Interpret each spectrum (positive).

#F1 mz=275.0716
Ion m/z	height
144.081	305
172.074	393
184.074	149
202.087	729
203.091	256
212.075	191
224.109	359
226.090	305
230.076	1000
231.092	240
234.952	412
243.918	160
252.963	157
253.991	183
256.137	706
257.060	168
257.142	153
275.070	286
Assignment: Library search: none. No formula scored well. Precursor loses H2O to 257.060. Fragments with one fitting formula: 144.081 C10H10N+. Retention 2.0 min.

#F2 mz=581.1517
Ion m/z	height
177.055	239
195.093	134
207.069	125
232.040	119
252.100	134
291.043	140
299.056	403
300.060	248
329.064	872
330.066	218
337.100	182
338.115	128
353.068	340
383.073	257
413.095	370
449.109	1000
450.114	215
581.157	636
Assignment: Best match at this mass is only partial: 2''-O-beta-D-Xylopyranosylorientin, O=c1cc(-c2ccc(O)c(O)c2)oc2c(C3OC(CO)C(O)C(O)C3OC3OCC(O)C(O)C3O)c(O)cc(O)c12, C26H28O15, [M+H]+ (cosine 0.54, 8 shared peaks). No formula scored well. Precursor loses C5H8O4 to 449.109. Retention 2.0 min.

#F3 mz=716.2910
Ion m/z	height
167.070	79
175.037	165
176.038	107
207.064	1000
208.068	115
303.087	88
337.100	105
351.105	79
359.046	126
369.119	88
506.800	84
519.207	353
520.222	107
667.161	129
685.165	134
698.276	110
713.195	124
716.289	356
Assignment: Best ion formula, uncertain: C36H46NO14+. (p = 0.58). Retention 2.8 min.
Fragment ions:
716.289 = C36H46NO14+ (precursor)
698.276 = C36H44NO13+ loss of H2O
519.207 = C23H35O13+
369.119 = C17H21O9+
303.087 = C16H15O6+
207.064 = C11H11O4+
175.037 = C10H7O3+
167.070 = C9H11O3+

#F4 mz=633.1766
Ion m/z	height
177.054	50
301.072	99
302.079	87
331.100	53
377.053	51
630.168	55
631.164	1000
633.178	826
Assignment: Ion formula C28H34NaO15+; adduct and structure open. Retention 2.9 min.

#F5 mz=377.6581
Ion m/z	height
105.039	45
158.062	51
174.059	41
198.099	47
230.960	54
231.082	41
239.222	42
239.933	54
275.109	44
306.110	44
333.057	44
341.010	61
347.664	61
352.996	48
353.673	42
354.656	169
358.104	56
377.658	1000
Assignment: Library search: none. No formula scored well. Retention 3.6 min.

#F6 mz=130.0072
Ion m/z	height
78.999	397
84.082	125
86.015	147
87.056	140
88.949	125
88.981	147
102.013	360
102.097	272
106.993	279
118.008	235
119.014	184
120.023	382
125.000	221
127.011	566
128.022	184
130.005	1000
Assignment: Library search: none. No formula scored well. Precursor loses CO to 102.013. Retention 4.2 min.

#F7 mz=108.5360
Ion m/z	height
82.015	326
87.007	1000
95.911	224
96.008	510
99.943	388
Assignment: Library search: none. No formula scored well. Retention 5.1 min.

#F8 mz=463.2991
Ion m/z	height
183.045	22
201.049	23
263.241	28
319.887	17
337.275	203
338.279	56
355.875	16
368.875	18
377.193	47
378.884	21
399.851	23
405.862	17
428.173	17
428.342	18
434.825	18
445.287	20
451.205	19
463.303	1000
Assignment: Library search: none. Tentative formulas, best first: C22H43N2O8+, score 0.17. Retention 8.1 min.

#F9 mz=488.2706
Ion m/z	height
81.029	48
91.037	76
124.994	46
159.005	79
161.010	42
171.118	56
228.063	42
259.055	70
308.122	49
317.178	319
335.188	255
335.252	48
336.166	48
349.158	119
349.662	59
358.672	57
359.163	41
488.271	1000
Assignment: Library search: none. No formula scored well. Fragments with one fitting formula: 171.118 C13H15+. Retention 11.2 min.

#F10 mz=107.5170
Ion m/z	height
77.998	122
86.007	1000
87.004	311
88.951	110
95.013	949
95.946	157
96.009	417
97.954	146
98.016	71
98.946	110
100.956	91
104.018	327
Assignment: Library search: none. No formula scored well. Retention 14.9 min.

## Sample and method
Species: Citrus sinensis
Acquired on: maXis 4G
Preparation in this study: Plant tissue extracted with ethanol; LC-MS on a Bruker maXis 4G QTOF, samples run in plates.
Health: Sick
Strain: Parson Brown
Genotype: rootstock: Sour Orange
Material: Budwood
Hlb disease rating: 4
Study: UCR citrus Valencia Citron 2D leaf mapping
